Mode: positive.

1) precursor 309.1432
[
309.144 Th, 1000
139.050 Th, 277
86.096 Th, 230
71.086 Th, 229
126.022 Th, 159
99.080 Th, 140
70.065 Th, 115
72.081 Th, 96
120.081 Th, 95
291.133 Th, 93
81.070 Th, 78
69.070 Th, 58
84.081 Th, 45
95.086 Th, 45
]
Precursor loses H2O to 291.133. Small ions: 120.081 C8H10N+, 95.086 C7H11+, 86.096 C5H12N+, 84.081 C5H10N+, 81.070 C6H9+, 72.081 C4H10N+, 71.086 C5H11+, 70.065 C4H8N+, 69.070 C5H9+. Possible markers: 120.081 (phenylalanine immonium), 86.096 (leucine or isoleucine immonium), 84.081 (lysine or pipecolate immonium). Ranked ion formulas (unconfirmed): C15H21N2O5+ 0.49. It comes off at 2.7 min.

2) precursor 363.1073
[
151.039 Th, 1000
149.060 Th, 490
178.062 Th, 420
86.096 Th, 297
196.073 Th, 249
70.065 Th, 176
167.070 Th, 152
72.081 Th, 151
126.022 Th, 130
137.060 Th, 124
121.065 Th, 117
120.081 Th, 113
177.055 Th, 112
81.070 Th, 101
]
Small ions: 120.081 C8H10N+, 86.096 C5H12N+, 81.070 C6H9+, 72.081 C4H10N+, 70.065 C4H8N+. Possible markers: 86.096 (leucine or isoleucine immonium), 70.065 (proline immonium). Ranked ion formulas (unconfirmed): C19H15N4O4+ 0.10. It comes off at 2.8 min.

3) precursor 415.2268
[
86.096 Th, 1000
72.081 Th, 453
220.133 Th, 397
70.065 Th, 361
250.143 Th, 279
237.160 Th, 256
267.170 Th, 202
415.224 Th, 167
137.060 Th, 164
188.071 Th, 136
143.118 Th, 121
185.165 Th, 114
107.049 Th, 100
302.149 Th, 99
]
Small ions: 86.096 C5H12N+, 72.081 C4H10N+, 70.065 C4H8N+. Possible markers: 86.096 (leucine or isoleucine immonium), 70.065 (proline immonium). It comes off at 2.8 min.

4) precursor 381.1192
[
275.077 Th, 1000 "C12H11N4O4+"
274.069 Th, 474
276.080 Th, 169
273.061 Th, 136 "C12H9N4O4+"
107.049 Th, 112 "C7H7O+"
86.096 Th, 72
204.077 Th, 60 "C10H10N3O2+"
70.065 Th, 45 "C4H8N+"
180.102 Th, 35
72.081 Th, 31
123.044 Th, 30
120.081 Th, 27
149.062 Th, 26
126.022 Th, 25
]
Ion formula probably C19H17N4O5+. It comes off at 2.9 min.

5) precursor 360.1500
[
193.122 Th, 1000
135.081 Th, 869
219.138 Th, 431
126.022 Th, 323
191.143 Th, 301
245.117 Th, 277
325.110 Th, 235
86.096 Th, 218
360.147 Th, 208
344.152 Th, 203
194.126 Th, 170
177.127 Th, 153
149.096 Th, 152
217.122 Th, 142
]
Small ions: 86.096 C5H12N+. Possible markers: 86.096 (leucine or isoleucine immonium). Ranked ion formulas (unconfirmed): C16H26NO6S+ 0.08. It comes off at 3.0 min.

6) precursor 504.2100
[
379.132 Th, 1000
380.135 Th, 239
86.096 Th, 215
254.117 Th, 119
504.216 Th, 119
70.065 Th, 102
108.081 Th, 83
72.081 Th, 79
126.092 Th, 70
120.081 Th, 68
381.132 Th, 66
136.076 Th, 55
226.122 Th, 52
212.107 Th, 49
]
Small ions: 120.081 C8H10N+, 108.081 C7H10N+, 86.096 C5H12N+, 72.081 C4H10N+, 70.065 C4H8N+. Possible markers: 86.096 (leucine or isoleucine immonium). It comes off at 3.0 min.

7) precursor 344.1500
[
219.138 Th, 1000 "C14H19O2+"
191.143 Th, 617 "C13H19O+"
126.022 Th, 212 "C2H8NO3S+"
86.096 Th, 205 "C5H12N+"
177.127 Th, 192 "C12H17O+"
135.081 Th, 189 "C9H11O+"
220.141 Th, 171
121.101 Th, 161 "C9H13+"
149.096 Th, 161 "C10H13O+"
95.086 Th, 143 "C7H11+"
107.085 Th, 140 "C8H11+"
163.148 Th, 137 "C12H19+"
344.153 Th, 136 "C16H26NO5S+ precursor"
177.091 Th, 134 "C11H13O2+"
]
Ion C16H26NO5S+, likely [M+H]+ of C16H25NO5S; structure open. It comes off at 3.0 min.

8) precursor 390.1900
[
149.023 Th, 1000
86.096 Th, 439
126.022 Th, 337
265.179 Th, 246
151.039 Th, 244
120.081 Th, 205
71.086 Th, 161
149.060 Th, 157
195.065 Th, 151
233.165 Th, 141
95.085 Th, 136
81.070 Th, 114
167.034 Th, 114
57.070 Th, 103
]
Small ions: 120.081 C8H10N+, 95.085 C7H11+, 86.096 C5H12N+, 81.070 C6H9+, 71.086 C5H11+, 57.070 C4H9+. Possible markers: 120.081 (phenylalanine immonium), 86.096 (leucine or isoleucine immonium). It comes off at 3.0 min.

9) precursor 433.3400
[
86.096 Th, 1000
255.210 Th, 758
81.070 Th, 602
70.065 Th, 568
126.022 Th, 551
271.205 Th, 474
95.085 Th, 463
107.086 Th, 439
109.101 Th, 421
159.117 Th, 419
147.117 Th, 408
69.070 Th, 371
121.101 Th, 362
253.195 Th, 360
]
Ranked ion formulas (unconfirmed): C26H45N2O3+ 0.87. The first would be C26H44N2O3 as [M+H]+. Under C26H45N2O3+: peaks explained: 271.205 C19H27O+, 255.210 C19H27+, 159.117 C12H15+, 147.117 C11H15+, 121.101 C9H13+, 109.101 C8H13+, 107.086 C8H11+, 95.085 C7H11+, 86.096 C5H12N+, 81.070 C6H9+, 70.065 C4H8N+, 69.070 C5H9+. It comes off at 3.0 min.

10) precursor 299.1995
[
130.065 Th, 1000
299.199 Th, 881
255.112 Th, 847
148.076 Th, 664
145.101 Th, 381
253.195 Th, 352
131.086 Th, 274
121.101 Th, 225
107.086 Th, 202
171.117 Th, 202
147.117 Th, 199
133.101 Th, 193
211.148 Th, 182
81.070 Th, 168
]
Precursor loses CH2O2 to 253.195. Small ions: 171.117 C13H15+, 147.117 C11H15+, 145.101 C11H13+, 133.101 C10H13+, 131.086 C10H11+, 121.101 C9H13+, 107.086 C8H11+, 81.070 C6H9+. It comes off at 3.0 min.

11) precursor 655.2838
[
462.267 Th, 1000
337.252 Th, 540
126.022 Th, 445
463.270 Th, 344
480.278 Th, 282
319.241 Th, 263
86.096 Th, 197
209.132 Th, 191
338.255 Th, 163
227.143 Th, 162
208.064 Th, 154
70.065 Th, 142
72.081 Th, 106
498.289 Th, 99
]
Small ions: 86.096 C5H12N+, 72.081 C4H10N+, 70.065 C4H8N+. Possible markers: 86.096 (leucine or isoleucine immonium). It comes off at 3.1 min.

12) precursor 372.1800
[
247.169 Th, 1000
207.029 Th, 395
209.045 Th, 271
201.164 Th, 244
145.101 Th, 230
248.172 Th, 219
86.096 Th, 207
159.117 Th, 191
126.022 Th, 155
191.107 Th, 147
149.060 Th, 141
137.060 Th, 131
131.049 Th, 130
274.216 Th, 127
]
Ranked ion formulas (unconfirmed): C21H26NO5+ 0.62. Under C21H26NO5+: peaks explained: 247.169 C16H23O2+, 209.045 C10H9O5+, 207.029 C10H7O5+, 201.164 C15H21+, 191.107 C12H15O2+, 159.117 C12H15+, 149.060 C9H9O2+, 145.101 C11H13+, 137.060 C8H9O2+, 131.049 C9H7O+, 86.096 C5H12N+. It comes off at 3.1 min.

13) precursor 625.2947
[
625.297 Th, 1000 "C29H42N6NaO8+ precursor"
86.096 Th, 500 "C5H12N+"
500.284 Th, 393
126.022 Th, 214
70.065 Th, 213 "C4H8N+"
72.081 Th, 198 "C4H10N+"
186.124 Th, 171
501.288 Th, 151
120.066 Th, 109 "C4H10NO3+"
102.055 Th, 93 "C4H8NO2+"
133.032 Th, 87
120.081 Th, 86 "C8H10N+"
74.060 Th, 81 "C3H8NO+"
215.142 Th, 79
]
Ion formula probably C29H42N6NaO8+. This ion alone may not settle the call. It comes off at 3.2 min.

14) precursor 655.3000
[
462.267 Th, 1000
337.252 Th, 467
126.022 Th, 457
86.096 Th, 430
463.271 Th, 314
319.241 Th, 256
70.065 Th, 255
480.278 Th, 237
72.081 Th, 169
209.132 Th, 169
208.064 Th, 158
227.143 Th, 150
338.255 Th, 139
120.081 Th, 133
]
Small ions: 120.081 C8H10N+, 86.096 C5H12N+, 72.081 C4H10N+, 70.065 C4H8N+. Possible markers: 86.096 (leucine or isoleucine immonium), 70.065 (proline immonium). It comes off at 3.2 min.

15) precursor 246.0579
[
246.058 Th, 1000 "C13H12NO2S+ precursor"
228.048 Th, 238 "C13H10NOS+"
212.071 Th, 226 "C13H10NO2+"
124.087 Th, 180
204.048 Th, 171 "C11H10NOS+"
163.077 Th, 73
213.077 Th, 72
180.080 Th, 68 "C13H10N+"
201.164 Th, 58
229.054 Th, 51
86.096 Th, 49
205.086 Th, 40
159.082 Th, 37
176.053 Th, 36 "C10H10NS+"
]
Ion C13H12NO2S+, likely [M+H]+ of C13H11NO2S; structure open. It comes off at 3.5 min.

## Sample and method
Organism or sample type: Mus musculus
MS platform: Q Exactive
Preparation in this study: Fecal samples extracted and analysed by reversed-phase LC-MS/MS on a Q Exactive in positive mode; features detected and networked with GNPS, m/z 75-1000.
Sample: treatment: intermittent hypoxia and hypercapnia; time: age 14 weeks; health: obstructive sleep apnea model; method: RPLC positive mode Q Exactive; material: feces; genotype: Ldlr knockout; medium: high-fat diet
Title: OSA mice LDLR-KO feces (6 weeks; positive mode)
